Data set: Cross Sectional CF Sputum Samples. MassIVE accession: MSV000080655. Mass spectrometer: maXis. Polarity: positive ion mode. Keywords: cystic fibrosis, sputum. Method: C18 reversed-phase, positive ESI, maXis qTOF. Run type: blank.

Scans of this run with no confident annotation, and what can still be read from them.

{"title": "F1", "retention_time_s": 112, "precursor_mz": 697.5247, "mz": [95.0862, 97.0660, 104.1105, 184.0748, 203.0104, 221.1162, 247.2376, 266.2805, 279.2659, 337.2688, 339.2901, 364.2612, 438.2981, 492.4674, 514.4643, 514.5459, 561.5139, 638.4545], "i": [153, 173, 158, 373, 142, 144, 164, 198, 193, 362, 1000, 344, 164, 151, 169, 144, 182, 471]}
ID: Tentatively the lipid SM 32:1;O2 (C37H75N2O6P, [M+Na]+). A better scan would help confirm this. Estimated probability 0.66.
Annotated peaks: 95.0862: C7H11+; 247.2376: C13H31N2O2+; 279.2659: C17H36NaO+; 438.2981: C21H45NO6P+; 638.4545: C34H66NNaO6P+ loss of C3H9N

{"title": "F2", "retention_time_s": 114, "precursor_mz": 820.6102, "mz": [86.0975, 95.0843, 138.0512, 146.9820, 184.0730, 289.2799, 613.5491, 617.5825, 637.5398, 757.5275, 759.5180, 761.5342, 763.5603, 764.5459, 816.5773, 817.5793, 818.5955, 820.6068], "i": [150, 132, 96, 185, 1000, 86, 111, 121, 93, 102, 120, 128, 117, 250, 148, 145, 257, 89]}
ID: Precursor loses C4H8 to 764.5459, C3H9N to 761.5342. Small ions: 86.0975 C5H12N+.

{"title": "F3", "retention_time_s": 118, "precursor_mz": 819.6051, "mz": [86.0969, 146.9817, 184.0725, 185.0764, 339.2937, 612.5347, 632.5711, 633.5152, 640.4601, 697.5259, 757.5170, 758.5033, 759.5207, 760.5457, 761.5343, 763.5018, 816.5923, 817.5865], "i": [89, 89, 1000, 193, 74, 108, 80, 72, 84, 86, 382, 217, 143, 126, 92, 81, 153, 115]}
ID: Small ions: 86.0969 C5H12N+.

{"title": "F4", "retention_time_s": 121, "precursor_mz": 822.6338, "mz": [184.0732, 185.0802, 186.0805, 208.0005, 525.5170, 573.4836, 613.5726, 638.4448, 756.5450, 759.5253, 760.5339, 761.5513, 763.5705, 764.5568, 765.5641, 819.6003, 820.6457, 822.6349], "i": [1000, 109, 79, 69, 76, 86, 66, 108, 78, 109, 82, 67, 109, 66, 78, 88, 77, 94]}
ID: Probably PC O-40:5, C48H88NO7P, as [M+H]+. Estimated probability 0.84.
Annotated peaks: 185.0802: C9H13O4+; 208.0005: C5H7NO6P+; 573.4836: C37H65O4+; 764.5568: C44H79NO7P+ loss of C4H10; 822.6349: C48H89NO7P+ (precursor)

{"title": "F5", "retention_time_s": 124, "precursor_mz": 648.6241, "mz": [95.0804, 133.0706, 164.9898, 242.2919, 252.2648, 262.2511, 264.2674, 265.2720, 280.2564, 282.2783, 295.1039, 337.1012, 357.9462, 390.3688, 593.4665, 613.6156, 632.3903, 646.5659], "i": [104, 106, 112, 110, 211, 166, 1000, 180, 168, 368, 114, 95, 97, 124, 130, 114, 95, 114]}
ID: Likely formula C42H81NO3 ([M+H]+, ion C42H82NO3+). Likely class: Sphingolipids. Estimated probability 0.74.
Annotated peaks: 262.2511: C18H32N+; 264.2674: C18H34N+; 282.2783: C18H36NO+; 613.6156: C42H79NO+•

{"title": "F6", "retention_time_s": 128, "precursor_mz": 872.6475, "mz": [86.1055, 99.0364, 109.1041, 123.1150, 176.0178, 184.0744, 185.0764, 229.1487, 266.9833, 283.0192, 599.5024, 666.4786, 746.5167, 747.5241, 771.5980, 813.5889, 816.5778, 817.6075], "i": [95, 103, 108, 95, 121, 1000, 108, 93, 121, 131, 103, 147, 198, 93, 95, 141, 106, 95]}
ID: Tentative composition C50H92NNaO7P+. Another ion of the same compound would help confirm this. Estimated probability 0.74.
Annotated peaks: 666.4786: C36H70NNaO6P+; 746.5167: C42H76NaO7P+•

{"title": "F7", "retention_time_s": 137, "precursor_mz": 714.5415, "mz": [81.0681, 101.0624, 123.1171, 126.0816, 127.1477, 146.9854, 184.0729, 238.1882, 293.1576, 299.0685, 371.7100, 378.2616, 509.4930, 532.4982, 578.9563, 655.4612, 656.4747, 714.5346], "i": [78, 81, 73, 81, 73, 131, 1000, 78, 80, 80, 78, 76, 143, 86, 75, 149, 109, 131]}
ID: Likely formula C40H76NO7P ([M+H]+, ion C40H77NO7P+). Likely class: Glycerophospholipids. Estimated probability 0.74.
Annotated peaks: 123.1171: C9H15+; 127.1477: C9H19+; 509.4930: C33H65O3+; 656.4747: C37H69O7P+•; 714.5346: C40H77NO7P+ (precursor)

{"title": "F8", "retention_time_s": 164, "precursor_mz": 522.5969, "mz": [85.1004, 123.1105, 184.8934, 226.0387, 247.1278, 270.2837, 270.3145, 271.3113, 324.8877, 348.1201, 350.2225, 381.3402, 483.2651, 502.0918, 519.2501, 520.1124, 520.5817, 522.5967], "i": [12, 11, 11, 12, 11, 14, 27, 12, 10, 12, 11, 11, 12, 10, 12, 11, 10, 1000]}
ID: Tentative composition C36H76N+.

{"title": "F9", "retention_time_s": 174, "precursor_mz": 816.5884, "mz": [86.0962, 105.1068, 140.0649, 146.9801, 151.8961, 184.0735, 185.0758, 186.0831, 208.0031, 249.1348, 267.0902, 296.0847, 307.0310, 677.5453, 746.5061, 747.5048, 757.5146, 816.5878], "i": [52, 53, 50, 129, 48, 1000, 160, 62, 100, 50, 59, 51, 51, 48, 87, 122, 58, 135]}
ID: Tentative composition C48H83NO7P+. Estimated probability 0.57.
Annotated peaks: 86.0962: C5H12N+; 757.5146: C45H74O7P+ loss of C3H9N; 816.5878: C48H83NO7P+ (precursor)

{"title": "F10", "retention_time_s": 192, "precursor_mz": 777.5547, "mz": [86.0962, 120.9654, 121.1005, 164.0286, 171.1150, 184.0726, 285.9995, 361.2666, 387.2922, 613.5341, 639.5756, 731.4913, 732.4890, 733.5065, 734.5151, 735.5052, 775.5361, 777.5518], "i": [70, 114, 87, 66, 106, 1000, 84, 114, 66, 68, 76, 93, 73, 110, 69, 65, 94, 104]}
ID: Tentative composition C44H78N2O7P+. Estimated probability 0.57.
Annotated peaks: 86.0962: C5H12N+; 121.1005: C9H13+; 733.5065: C42H72NO7P+•; 734.5151: C42H73NO7P+ loss of C2H5N; 735.5052: C41H72N2O7P+ loss of C3H6; 777.5518: C44H78N2O7P+ (precursor)

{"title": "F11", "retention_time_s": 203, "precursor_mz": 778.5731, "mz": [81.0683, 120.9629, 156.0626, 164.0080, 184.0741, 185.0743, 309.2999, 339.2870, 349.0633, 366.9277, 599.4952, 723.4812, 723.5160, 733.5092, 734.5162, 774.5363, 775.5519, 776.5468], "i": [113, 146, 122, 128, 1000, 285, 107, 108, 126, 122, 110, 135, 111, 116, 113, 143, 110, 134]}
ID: Tentative composition C45H81NO7P+.

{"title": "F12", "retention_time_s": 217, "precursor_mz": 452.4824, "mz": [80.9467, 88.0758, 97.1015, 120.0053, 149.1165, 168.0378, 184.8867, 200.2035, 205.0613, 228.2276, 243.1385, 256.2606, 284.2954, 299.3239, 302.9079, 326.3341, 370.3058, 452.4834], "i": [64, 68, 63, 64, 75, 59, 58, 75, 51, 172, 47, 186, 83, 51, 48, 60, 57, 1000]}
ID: Tentative composition C30H62NO+.

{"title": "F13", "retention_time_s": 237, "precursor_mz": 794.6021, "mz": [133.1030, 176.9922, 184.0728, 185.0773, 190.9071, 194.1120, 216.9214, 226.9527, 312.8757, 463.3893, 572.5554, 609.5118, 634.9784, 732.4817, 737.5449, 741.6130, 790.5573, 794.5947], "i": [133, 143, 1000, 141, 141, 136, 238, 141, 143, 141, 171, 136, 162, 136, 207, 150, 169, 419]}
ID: Tentative composition C46H85NO7P+. A better scan would help confirm this.

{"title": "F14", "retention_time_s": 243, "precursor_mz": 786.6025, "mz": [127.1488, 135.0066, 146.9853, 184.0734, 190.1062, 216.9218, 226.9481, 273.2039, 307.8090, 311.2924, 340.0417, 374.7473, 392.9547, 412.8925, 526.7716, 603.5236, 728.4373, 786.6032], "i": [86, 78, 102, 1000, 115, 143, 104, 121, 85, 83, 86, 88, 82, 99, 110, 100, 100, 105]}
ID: Tentative composition C44H85NO8P+. Estimated probability 0.74.
Annotated peaks: 127.1488: C9H19+; 146.9853: C4H4O4P+; 190.1062: C8H16NO4+; 311.2924: C20H39O2+; 786.6032: C44H85NO8P+ (precursor)

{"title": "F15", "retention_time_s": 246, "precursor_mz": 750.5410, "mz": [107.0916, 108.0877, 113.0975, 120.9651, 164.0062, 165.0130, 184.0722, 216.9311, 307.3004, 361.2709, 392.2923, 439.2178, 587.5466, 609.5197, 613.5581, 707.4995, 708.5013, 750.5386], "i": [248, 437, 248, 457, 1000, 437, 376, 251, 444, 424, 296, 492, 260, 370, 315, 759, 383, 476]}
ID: Tentative composition C41H78NNaO7P+.
